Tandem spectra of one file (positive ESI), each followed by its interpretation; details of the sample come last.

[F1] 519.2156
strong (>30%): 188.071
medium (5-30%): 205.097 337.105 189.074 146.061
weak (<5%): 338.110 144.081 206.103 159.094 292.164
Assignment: Tentative formulas, best first: C26H35N2O7S+ 0.08. Retention time: 56 s.

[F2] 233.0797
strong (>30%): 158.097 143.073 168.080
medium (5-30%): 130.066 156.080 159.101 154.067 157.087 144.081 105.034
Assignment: The ion is C11H14NaO4+. This ion alone may not settle the call. Some main peaks are unassigned, so the spectrum may be mixed. Retention time: 115 s.

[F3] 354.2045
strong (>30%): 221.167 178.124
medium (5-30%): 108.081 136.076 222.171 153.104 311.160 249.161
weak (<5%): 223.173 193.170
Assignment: Tentative composition C17H28N3O5+. Retention time: 148 s.
Peaks: m/z 311.160 C15H23N2O5+; m/z 249.161 C14H21N2O2+; m/z 221.167 C13H21N2O+; m/z 178.124 C11H16NO+; m/z 153.104 C8H13N2O+; m/z 136.076 C8H10NO+; m/z 108.081 C7H10N+

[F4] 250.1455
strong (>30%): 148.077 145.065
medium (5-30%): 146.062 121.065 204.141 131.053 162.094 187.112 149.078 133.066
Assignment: Tentative composition C14H20NO3+. A better scan would help confirm this. Retention time: 176 s.
Peaks: m/z 204.141 C13H18NO+; m/z 187.112 C13H15O+; m/z 148.077 C9H10NO+; m/z 146.062 C9H8NO+; m/z 145.065 C10H9O+; m/z 133.066 C9H9O+; m/z 121.065 C8H9O+

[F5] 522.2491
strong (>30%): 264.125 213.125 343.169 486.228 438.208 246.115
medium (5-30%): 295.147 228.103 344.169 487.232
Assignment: C25H36N3O9+; most likely C25H35N3O9 as [M+H]+. No structure assigned. A better scan would help confirm this. Retention time: 178 s.
Chance of each structure for C25H35N3O9 [M+H]+: O=C(CNC(Cc1ccccc1)C(=O)N1CCCC1C(=O)N1CCCC1C(=O)O)C(O)C(O)C(O)CO (in silico) 0.12; O=C(O)C1CCCN1C(=O)C1CCCN1C(=O)C(Cc1ccccc1)NCC1(O)OC(CO)C(O)C1O (in silico) 0.03; other 0.85
Peaks: m/z 486.228 C25H32N3O7+; m/z 264.125 C14H18NO4+; m/z 246.115 C14H16NO3+; m/z 228.103 C14H14NO2+; m/z 213.125 C10H17N2O3+

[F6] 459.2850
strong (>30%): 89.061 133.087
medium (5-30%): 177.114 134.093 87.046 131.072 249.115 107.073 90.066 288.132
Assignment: [M+H]+ of C20H42O11, probably decaethylene glycol, OCCOCCOCCOCCOCCOCCOCCOCCOCCOCCO. Class: Organooxygen compounds. Retention time: 187 s.
Chance of each structure for C20H42O11 [M+H]+: decaethylene glycol, OCCOCCOCCOCCOCCOCCOCCOCCOCCOCCO 0.86; other 0.14
Peaks: m/z 177.114 C8H17O4+ (*CCOCCOCCOCCO); m/z 133.087 C6H13O3+ (*CCOCCOCCO); m/z 131.072 C6H11O3+; m/z 89.061 C4H9O2+ (*CCOCCO); m/z 87.046 C4H7O2+

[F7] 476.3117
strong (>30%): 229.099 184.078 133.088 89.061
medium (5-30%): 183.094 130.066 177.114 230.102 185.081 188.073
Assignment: Tentative composition C20H46NO11+. Retention time: 188 s.
Peaks: m/z 188.073 C11H10NO2+; m/z 184.078 C12H10NO+; m/z 177.114 C8H17O4+; m/z 133.088 C6H13O3+; m/z 89.061 C4H9O2+

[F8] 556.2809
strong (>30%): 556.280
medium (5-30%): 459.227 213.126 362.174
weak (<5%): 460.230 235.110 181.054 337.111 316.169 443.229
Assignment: C26H39N5NaO7+; most likely C26H39N5O7 as [M+Na]+. No structure assigned. Retention time: 190 s.

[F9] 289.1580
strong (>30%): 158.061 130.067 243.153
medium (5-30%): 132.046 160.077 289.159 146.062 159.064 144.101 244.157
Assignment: C16H21N2O3+; most likely C16H20N2O3 as [M+H]+. No structure assigned. Class: Carboxylic acids and derivatives. Retention time: 196 s.
Peaks: m/z 160.077 C10H10NO+; m/z 158.061 C10H8NO+; m/z 144.101 C7H14NO2+; m/z 132.046 C8H6NO+; m/z 130.067 C9H8N+

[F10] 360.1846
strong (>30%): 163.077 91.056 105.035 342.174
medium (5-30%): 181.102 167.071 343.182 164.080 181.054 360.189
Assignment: C20H26NO5+; most likely C20H25NO5 as [M+H]+. No structure assigned. A better scan would help confirm this. Retention time: 197 s.
Chance of each structure for C20H25NO5 [M+H]+: 2-[(dibenzylamino)methyl]oxane-2,3,4,5-tetrol, OC1COC(O)(CN(Cc2ccccc2)Cc2ccccc2)C(O)C1O 0.19; 1-(dibenzylamino)-3,4,5,6-tetrahydroxyhexan-2-one, O=C(CN(Cc1ccccc1)Cc1ccccc1)C(O)C(O)C(O)CO 0.07; CC1C(=O)OC2OC3(C)CCC4N(Cc5ccccc5)CCC1C24OO3 0.05; 3-(dibenzylamino)-6-(hydroxymethyl)oxane-2,4,5-triol, OCC1OC(O)C(N(Cc2ccccc2)Cc2ccccc2)C(O)C1O 0.04; other 0.65
Peaks: m/z 342.174 C20H24NO4+; m/z 181.102 C14H13+; m/z 167.071 C9H11O3+; m/z 163.077 C10H11O2+; m/z 105.035 C7H5O+; m/z 91.056 C7H7+

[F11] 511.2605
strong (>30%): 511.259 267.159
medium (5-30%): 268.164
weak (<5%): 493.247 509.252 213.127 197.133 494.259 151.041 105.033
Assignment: Tentative formulas, best first: C32H35N2O4+ 0.62; C20H39N4O11+ 0.15. If right, neutral C32H34N2O4, [M+H]+. If C32H35N2O4+: peaks explained: 493.247 C32H33N2O3+, 267.159 C15H23O4+. Retention time: 202 s.

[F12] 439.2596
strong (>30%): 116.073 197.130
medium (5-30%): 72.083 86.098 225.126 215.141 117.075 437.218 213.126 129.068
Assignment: Tentative composition C21H35N4O6+. A better scan would help confirm this. Some main peaks are unassigned, so the spectrum may be mixed. Retention time: 205 s.

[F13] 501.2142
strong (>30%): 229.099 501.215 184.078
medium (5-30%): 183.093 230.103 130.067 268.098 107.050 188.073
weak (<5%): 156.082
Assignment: Tentative composition C25H34NaO9+. A better scan would help confirm this. Retention time: 218 s.
Chance of each structure for C25H34O9 [M+Na]+: OCC1OC(OC(CCc2ccc(O)cc2)CC(O)CCc2ccc(O)cc2)C(O)C(O)C1O 0.32; other 0.68
Peaks: m/z 501.215 precursor; m/z 107.050 C7H7O+

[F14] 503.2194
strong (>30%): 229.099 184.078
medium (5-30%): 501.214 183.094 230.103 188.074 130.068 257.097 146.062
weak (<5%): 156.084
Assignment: C24H31N4O8+; most likely C24H30N4O8 as [M+H]+. No structure assigned. Retention time: 220 s.

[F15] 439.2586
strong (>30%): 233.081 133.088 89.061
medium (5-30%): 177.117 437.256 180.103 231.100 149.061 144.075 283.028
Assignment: By mass alone: 144.075 C5H10N3O2+, 89.061 C4H9O2+. Commonly read as 89.061 (polyethylene glycol unit), though other structures fit. Retention time: 227 s.

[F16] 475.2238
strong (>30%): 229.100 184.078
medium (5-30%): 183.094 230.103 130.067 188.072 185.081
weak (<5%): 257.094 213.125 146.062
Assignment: Tentative composition C23H31N4O7+. Retention time: 228 s.
Peaks: m/z 188.072 C11H10NO2+; m/z 184.078 C12H10NO+; m/z 183.094 C12H11N2+; m/z 130.067 C9H8N+

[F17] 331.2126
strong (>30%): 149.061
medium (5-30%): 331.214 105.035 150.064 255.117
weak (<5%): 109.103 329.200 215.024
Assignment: Tentative formulas, best first: C18H27N4O2+ 0.11. Retention time: 229 s.

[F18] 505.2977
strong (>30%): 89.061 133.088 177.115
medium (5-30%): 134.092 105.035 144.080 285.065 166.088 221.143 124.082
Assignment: By mass alone: 89.061 C4H9O2+. Commonly read as 89.061 (polyethylene glycol unit), though other structures fit. Retention time: 236 s.

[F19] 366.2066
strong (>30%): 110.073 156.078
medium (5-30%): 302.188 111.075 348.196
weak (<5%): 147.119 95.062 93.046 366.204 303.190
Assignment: C18H28N3O5+; most likely C18H27N3O5 as [M+H]+. No structure assigned. A better scan would help confirm this. Retention time: 240 s.
Peaks: m/z 366.204 precursor; m/z 302.188 C17H24N3O2+; m/z 147.119 C11H15+; m/z 95.062 C5H7N2+

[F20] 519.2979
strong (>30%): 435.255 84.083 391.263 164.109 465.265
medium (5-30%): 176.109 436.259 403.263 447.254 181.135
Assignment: Precursor loses 3 H2O to 465.265. Retention time: 247 s.

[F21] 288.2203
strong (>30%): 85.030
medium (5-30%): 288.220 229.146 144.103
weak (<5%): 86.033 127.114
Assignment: Precursor loses C3H9N to 229.146. By mass alone: 85.030 C4H5O2+. Retention time: 251 s.

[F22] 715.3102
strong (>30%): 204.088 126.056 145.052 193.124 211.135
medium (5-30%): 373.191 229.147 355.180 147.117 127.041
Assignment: By mass alone: 126.056 C6H8NO2+. Retention time: 259 s.

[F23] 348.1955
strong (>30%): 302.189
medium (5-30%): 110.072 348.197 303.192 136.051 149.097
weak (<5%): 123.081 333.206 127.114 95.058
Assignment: Tentative composition C18H26N3O4+. A better scan would help confirm this. Retention time: 259 s.
Peaks: m/z 302.189 C17H24N3O2+; m/z 149.097 C10H13O+; m/z 136.051 C6H6N3O+; m/z 110.072 C5H8N3+

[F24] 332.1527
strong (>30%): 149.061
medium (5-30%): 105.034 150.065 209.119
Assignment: [M+NH4]+ of C18H18O5, probably Diethylene glycol dibenzoate, O=C(OCCOCCOC(=O)c1ccccc1)c1ccccc1. Class: Benzene and substituted derivatives. A better scan would help confirm this. Retention time: 260 s.
Chance of each structure for C18H18O5 [M+NH4]+: Diethylene glycol dibenzoate, O=C(OCCOCCOC(=O)c1ccccc1)c1ccccc1 0.82; other 0.18
Peaks: m/z 209.119 C12H17O3+; m/z 149.061 C9H9O2+ (*CCOC(=O)c1ccccc1); m/z 105.034 C7H5O+ benzoyl

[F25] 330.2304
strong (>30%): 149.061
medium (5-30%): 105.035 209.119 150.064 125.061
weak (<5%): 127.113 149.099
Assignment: C17H32NO5+; most likely C17H28O5 as [M+NH4]+. No structure assigned. A better scan would help confirm this. Retention time: 261 s.
Peaks: m/z 149.061 C9H9O2+; m/z 125.061 C7H9O2+; m/z 105.035 C7H5O+

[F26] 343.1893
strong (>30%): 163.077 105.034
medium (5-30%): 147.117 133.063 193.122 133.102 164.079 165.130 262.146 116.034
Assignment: Tentative composition C14H32O7P+. This spectrum alone may not be enough to confirm it. Retention time: 264 s.
Chance of each structure for C14H31O7P [M+H]+: bis(2-butoxyethyl) 2-hydroxyethyl phosphate, CCCCOCCOP(=O)(OCCO)OCCOCCCC 0.14; other 0.86
Peaks: m/z 193.122 C12H17O2+; m/z 163.077 C10H11O2+; m/z 147.117 C11H15+; m/z 133.102 C10H13+; m/z 105.034 C7H5O+

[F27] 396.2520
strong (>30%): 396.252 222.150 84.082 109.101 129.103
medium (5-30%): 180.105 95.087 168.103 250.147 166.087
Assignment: C20H34N3O5+; most likely C20H33N3O5 as [M+H]+. No structure assigned. A better scan would help confirm this. Retention time: 268 s.
Peaks: m/z 396.252 precursor; m/z 222.150 C13H20NO2+; m/z 168.103 C9H14NO2+; m/z 166.087 C9H12NO2+; m/z 129.103 C6H13N2O+; m/z 109.101 C8H13+; m/z 95.087 C7H11+; m/z 84.082 C5H10N+

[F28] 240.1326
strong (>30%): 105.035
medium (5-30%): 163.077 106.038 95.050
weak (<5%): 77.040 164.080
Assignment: Tentative formulas, best first: C11H18N3O3+ 0.22. Retention time: 274 s.

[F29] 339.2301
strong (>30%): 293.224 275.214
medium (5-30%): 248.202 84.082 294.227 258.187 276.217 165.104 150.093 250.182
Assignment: C18H31N2O4+; most likely C18H30N2O4 as [M+H]+. No structure assigned. Retention time: 277 s.
Peaks: m/z 293.224 C17H29N2O2+; m/z 275.214 C17H27N2O+; m/z 258.187 C17H24NO+; m/z 250.182 C15H24NO2+; m/z 248.202 C16H26NO+; m/z 165.104 C9H13N2O+; m/z 150.093 C9H12NO+; m/z 84.082 C5H10N+

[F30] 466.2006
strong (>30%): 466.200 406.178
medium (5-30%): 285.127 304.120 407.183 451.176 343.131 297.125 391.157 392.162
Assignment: Tentative composition C25H28N3O6+. Class: Tetrapyrroles and derivatives. A better scan would help confirm this. Retention time: 278 s.
Chance of each structure for C25H27N3O6 [M+H]+: C=CC1=C(C)C(=Cc2[nH]c(C=C3NC(=O)C(C)=C3CCC(=O)O)c(CCC(=O)O)c2C)NC1=O 0.22; Uroerythrin, C=CC1=C(C)C(=O)N=C1C=c1[nH]c(=Cc2[nH]c(O)c(C)c2CCC(=O)O)c(CCC(=O)O)c1C 0.21; other 0.57
Peaks: m/z 466.200 precursor; m/z 406.178 C23H24N3O4+; m/z 392.162 C22H22N3O4+; m/z 391.157 C24H23O5+; m/z 304.120 C16H18NO5+; m/z 285.127 C21H17O+

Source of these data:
Organism or sample type: Homo sapiens
MS platform: maXis
Preparation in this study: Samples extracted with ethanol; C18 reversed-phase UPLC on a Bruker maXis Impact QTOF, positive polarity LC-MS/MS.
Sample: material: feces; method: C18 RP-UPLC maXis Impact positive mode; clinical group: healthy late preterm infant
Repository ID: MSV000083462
